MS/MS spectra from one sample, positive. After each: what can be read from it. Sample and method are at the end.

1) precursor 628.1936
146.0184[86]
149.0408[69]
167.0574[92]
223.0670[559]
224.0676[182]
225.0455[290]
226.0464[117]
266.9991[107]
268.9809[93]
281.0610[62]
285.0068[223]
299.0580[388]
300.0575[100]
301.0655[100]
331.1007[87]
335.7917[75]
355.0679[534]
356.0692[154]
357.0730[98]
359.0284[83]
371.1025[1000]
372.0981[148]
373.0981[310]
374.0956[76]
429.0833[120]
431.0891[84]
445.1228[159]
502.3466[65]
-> Reads as siloxane background ion. It comes off at 11.3 min.

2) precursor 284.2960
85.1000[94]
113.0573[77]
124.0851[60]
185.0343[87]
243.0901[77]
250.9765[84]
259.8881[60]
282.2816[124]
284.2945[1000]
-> Best ion formula, uncertain: C18H38NO+. It comes off at 11.4 min.

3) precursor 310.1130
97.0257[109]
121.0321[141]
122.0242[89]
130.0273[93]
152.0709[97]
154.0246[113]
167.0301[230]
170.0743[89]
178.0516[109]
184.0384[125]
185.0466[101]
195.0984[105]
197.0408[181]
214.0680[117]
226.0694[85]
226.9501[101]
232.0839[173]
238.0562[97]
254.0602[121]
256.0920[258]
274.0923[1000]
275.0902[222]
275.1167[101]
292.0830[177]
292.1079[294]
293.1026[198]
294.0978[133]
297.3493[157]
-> Losses from the precursor: 2 H2O to 274.0923. Fragment formulas: 274.0923 C11H16NO7+, 232.0839 C9H14NO6+, 178.0516 C9H8NO3+, 152.0709 C8H10NO2+. Tentatively N-acetylneuraminate, CC(=O)NC1C(O)CC(O)(C(=O)O)OC1C(O)C(O)CO or a related isomer (C11H19NO9, [M+H]+). It comes off at 11.4 min.

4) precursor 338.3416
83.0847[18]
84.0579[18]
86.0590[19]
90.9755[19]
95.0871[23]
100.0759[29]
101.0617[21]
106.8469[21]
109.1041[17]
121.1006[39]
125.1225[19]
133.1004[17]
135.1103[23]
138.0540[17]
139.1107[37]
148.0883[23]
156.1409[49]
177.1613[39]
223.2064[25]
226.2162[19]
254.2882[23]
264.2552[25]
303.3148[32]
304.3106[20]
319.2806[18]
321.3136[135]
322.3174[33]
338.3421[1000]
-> Losses from the precursor: NH3 to 321.3136. Main product ions: 321.3136 C22H41O+, 139.1107 C9H15O+, 121.1006 C9H13+, 100.0759 C5H10NO+. Best ion formula, uncertain: C22H44NO+. It comes off at 11.5 min.

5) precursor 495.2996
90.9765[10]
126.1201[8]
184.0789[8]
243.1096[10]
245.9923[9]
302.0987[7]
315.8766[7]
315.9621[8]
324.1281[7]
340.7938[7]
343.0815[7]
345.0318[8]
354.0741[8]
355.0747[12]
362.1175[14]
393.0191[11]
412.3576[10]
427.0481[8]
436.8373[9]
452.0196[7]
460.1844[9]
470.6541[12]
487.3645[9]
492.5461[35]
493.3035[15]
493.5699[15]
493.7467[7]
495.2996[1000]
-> The ion is C29H45NaO3P+. This ion alone may not settle the call. It comes off at 11.6 min.

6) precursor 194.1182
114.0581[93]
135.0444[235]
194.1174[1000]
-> Losses from the precursor: C3H9N to 135.0444. Best ion formula, uncertain: C11H16NO2+. This scan alone may not settle the call. It comes off at 11.7 min.

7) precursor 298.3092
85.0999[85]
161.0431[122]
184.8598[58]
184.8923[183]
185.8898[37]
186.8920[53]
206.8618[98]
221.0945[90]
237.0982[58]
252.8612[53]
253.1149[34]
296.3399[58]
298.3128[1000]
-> Best ion formula, uncertain: C19H40NO+. This scan alone may not settle the call. It comes off at 11.8 min.

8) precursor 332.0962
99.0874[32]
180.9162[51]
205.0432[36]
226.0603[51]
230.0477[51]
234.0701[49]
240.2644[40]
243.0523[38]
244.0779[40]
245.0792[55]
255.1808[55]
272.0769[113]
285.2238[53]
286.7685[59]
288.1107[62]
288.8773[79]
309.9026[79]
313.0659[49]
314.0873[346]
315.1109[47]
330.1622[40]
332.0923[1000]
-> Losses from the precursor: H2O to 314.0873, C2H4O2 to 272.0769. Peaks explained: 314.0873 C11H17NNaO8+, 244.0779 C8H15NNaO6+. Likely formula C11H19NO9 ([M+Na]+, ion C11H19NNaO9+). It comes off at 11.8 min.

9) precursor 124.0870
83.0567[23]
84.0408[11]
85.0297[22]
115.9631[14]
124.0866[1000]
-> The ion is C6H10N3+. This scan alone may not settle the call. It comes off at 11.9 min.

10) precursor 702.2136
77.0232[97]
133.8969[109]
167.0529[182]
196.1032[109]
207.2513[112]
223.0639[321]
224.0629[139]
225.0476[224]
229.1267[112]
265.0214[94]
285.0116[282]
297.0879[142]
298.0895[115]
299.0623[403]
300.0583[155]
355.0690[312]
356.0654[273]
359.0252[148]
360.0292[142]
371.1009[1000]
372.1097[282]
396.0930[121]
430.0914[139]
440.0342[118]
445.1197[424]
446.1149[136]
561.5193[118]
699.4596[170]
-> Reads as siloxane background ion. It comes off at 12.2 min.

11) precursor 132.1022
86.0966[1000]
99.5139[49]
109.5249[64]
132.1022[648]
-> Losses from the precursor: CH2O2 to 86.0966. Likely formula C6H13NO2 ([M+H]+, ion C6H14NO2+). Likely class: Carboxylic acids and derivatives. This scan alone may not settle the call. It comes off at 12.2 min.
Ranked candidates for C6H13NO2 [M+H]+: 2-(propylamino)propanoic acid, CCCNC(C)C(=O)O, p=9%; Leucine, CC(C)CC(N)C(=O)O, p=8%; not listed, p=83%

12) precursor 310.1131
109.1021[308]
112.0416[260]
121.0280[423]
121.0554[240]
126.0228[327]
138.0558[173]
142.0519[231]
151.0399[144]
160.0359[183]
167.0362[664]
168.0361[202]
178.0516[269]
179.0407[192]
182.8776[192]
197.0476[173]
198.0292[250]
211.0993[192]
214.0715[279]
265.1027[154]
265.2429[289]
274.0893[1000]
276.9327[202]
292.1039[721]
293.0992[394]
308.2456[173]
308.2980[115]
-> Losses from the precursor: H2O to 292.1039. Peaks explained: 292.1039 C11H18NO8+, 274.0893 C11H16NO7+, 214.0715 C9H12NO5+, 178.0516 C9H8NO3+, 121.0280 C7H5O2+, 109.1021 C8H13+. [M+H]+ of C11H19NO9; probably N-acetylneuraminate, CC(=O)NC1C(O)CC(O)(C(=O)O)OC1C(O)C(O)CO or a near isomer. Likely class: Organooxygen compounds. It comes off at 12.2 min.
Ranked candidates for C11H19NO9 [M+H]+: N-acetylneuraminate, CC(=O)NC1C(O)CC(O)(C(=O)O)OC1C(O)C(O)CO, p=32%; CC(=O)NC1C(O)CC2(OC1C(O)C(O)CO)OC2(O)O, p=25%; CC(=O)NC(C(O)C(O)CO)C1OC(O)(C(=O)O)CC1O, p=19%; CC(=O)NC1C(O)CC(O)(C(=O)O)OC(C(O)CO)C1O, p=5%; not listed, p=19%

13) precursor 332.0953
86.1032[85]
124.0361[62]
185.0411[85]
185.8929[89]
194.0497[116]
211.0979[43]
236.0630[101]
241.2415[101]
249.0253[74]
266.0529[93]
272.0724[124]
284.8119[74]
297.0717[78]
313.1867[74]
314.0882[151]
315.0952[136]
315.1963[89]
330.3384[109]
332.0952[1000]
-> Losses from the precursor: C2H4O2 to 272.0724. Best ion formula, uncertain: C11H19NNaO9+. This scan alone may not settle the call. It comes off at 12.3 min.

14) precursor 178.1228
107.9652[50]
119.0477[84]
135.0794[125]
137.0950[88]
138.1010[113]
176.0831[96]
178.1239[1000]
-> Fragments: 137.0950 C9H13O+, 135.0794 C9H11O+, 119.0477 C8H7O+. Best ion formula, uncertain: C11H16NO+. It comes off at 12.4 min.

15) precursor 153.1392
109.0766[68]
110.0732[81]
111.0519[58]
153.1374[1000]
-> Best ion formula, uncertain: C9H17N2+. This scan alone may not settle the call. It comes off at 12.5 min.

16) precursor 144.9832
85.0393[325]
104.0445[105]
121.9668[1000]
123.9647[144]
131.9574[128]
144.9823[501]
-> Best ion formula, uncertain: C2H7ClO3P+. This scan alone may not settle the call. Some main peaks are unassigned, so the spectrum may be mixed. It comes off at 12.7 min.

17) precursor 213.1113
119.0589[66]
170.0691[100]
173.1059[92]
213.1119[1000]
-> Peaks explained: 173.1059 C9H14N2Na+, 170.0691 C8H9N3Na+. Best ion formula, uncertain: C10H14N4Na+. It comes off at 12.7 min.

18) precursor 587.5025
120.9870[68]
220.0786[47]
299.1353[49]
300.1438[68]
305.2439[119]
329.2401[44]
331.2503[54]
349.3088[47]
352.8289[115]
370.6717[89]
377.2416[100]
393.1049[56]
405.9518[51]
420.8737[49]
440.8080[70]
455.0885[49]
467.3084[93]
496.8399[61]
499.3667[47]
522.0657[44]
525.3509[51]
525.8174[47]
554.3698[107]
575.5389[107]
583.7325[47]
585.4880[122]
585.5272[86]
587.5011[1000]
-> Best ion formula, uncertain: C38H67O4+. This scan alone may not settle the call. It comes off at 13.1 min.

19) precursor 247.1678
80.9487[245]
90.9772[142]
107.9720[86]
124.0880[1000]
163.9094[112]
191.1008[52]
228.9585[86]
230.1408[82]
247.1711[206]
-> Best ion formula, uncertain: C12H19N6+. This scan alone may not settle the call. It comes off at 13.1 min.

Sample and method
Instrument: maXis
Method: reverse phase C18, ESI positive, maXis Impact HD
Run type: blank
Dataset: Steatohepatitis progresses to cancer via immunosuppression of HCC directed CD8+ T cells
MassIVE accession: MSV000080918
